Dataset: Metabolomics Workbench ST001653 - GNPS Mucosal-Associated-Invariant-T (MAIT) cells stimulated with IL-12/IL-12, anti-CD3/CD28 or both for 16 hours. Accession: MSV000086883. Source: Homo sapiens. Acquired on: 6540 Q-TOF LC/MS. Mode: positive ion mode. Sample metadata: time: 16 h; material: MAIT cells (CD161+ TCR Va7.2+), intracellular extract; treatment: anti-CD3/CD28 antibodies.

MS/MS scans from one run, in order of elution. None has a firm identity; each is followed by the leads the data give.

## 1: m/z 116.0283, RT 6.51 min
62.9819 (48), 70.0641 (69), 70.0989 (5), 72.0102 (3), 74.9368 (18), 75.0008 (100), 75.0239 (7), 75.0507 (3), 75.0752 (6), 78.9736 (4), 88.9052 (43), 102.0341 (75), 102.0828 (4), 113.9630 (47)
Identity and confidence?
Not annotated.

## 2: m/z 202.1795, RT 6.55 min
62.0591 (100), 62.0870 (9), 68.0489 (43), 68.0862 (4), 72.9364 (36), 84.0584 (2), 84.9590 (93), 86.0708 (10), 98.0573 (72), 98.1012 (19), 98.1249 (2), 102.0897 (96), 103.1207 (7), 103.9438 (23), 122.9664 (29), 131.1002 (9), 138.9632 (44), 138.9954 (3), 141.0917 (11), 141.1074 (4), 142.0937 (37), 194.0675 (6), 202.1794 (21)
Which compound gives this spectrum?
[M+H]+ of C11H23NO2; best candidate, uncertain: 4-Hydroxy-1-(2-hydroxyethyl)-2,2,6,6-tetramethylpiperidine, CC1(C)CC(O)CC(C)(C)N1CCO. Some main peaks are unassigned, so the spectrum may be mixed.

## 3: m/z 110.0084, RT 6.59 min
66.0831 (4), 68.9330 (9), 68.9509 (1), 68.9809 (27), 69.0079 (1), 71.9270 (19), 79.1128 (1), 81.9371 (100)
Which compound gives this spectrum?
Reads as inorganic or metal-containing ion. A better scan would help confirm this. Confidence 0.77.

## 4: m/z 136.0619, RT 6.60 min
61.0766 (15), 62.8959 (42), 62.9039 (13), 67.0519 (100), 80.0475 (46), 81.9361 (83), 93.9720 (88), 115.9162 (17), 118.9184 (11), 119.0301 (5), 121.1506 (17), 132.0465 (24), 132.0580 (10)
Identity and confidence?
Best ion formula, uncertain: C5H6N5+. Some main peaks are unassigned, so the spectrum may be mixed.

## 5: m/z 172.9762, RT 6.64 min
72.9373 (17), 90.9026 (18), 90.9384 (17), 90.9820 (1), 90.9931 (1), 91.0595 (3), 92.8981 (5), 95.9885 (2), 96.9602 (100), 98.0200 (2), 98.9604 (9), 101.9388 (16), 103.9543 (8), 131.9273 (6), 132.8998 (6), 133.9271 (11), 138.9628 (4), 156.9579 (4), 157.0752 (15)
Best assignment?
Reads as inorganic or metal-containing ion. Confidence 0.65.

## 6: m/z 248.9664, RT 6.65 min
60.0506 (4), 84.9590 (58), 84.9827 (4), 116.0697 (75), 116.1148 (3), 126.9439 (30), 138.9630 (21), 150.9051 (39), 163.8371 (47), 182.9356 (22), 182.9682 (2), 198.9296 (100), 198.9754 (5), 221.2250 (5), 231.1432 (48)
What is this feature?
Reads as inorganic or metal-containing ion. Confidence 0.65.

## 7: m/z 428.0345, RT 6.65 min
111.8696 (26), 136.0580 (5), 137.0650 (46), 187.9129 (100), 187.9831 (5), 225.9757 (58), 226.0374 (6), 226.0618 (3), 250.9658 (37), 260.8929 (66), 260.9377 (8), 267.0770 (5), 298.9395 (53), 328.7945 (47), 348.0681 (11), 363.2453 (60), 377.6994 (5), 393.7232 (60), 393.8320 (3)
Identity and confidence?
Reads as inorganic or metal-containing ion. Confidence 0.65.

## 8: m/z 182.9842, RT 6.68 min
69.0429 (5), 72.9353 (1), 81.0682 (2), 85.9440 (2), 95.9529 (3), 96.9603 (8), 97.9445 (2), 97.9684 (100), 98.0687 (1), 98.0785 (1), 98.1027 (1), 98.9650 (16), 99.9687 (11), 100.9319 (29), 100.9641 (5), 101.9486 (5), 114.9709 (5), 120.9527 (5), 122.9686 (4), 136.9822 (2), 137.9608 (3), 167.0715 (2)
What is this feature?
Reads as inorganic or metal-containing ion. Confidence 0.80.

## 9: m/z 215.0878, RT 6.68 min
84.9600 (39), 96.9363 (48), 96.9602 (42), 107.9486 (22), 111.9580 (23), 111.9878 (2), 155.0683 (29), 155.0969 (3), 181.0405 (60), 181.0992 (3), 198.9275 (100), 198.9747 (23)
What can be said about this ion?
Best ion formula, uncertain: C14H15S+. A better scan would help confirm this. Some main peaks are unassigned, so the spectrum may be mixed.

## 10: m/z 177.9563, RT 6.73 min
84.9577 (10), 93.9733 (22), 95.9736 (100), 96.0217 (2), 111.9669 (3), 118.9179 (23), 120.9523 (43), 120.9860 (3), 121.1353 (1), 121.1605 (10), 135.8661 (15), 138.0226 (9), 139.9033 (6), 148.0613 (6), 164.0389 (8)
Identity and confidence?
Reads as inorganic or metal-containing ion. Confidence 0.65.

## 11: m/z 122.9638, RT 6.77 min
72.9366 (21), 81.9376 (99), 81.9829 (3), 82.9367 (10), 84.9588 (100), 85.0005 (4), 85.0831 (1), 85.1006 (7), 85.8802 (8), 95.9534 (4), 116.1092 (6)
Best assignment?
Reads as inorganic or metal-containing ion. Confidence 0.80.

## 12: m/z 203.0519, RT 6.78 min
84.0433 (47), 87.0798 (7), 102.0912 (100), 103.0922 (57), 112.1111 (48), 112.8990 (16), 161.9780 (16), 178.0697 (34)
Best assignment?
Unassigned.

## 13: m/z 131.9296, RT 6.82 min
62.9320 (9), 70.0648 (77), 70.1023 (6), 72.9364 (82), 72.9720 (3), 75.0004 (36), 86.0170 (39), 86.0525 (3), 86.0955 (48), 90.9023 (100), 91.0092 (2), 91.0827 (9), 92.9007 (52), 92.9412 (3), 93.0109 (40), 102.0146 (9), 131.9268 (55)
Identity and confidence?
Reads as inorganic or metal-containing ion. Confidence 0.80.

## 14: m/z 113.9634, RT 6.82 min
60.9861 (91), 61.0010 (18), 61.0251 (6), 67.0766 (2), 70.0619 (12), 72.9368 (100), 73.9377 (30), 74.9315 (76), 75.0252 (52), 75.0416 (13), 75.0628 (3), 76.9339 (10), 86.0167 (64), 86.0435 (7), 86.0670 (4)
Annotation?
Reads as inorganic or metal-containing ion. Confidence 0.80.

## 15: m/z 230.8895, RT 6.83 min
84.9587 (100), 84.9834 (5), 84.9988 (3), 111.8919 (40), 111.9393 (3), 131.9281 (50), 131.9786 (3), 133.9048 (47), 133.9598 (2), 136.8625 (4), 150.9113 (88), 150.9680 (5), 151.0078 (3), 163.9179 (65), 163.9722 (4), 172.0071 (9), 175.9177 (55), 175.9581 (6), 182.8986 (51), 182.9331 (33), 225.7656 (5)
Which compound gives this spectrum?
Reads as inorganic or metal-containing ion. Confidence 0.65.

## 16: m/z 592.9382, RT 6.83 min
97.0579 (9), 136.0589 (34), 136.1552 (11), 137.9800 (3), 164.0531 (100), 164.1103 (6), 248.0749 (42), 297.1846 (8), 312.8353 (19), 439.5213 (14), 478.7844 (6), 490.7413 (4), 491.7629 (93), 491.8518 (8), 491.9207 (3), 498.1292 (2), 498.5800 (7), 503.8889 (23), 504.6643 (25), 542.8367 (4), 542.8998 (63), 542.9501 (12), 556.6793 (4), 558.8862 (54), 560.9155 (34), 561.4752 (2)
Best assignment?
Reads as inorganic or metal-containing ion. Confidence 0.65.
